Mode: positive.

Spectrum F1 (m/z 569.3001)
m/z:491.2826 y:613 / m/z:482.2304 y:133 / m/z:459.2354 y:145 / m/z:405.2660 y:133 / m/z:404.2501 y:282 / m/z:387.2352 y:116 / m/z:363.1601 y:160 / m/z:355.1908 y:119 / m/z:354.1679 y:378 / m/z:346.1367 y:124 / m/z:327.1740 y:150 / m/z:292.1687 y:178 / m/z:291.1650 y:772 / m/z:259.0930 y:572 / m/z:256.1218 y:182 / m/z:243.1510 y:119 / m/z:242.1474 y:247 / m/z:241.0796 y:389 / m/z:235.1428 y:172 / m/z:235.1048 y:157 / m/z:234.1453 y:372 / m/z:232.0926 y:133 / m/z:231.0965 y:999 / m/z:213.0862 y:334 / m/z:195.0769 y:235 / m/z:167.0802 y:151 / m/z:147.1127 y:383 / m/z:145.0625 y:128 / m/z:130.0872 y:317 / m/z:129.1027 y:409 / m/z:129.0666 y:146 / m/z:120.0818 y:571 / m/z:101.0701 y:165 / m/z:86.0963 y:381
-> Small ions: 147.1127 C6H15N2O2+, 86.0963 C5H12N+. Often a marker: 86.0963 (leucine or isoleucine immonium); isomers are possible. Formula: undetermined. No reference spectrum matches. Eluted at 3.9 min.

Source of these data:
Species: Homo sapiens
Mass spectrometer: maXis
Sample: clinical group: AIDS; method: C18 reverse phase, positive ESI, Bruker maXis Impact HD; extract: ethanol-water (9:1); material: blood plasma
Project: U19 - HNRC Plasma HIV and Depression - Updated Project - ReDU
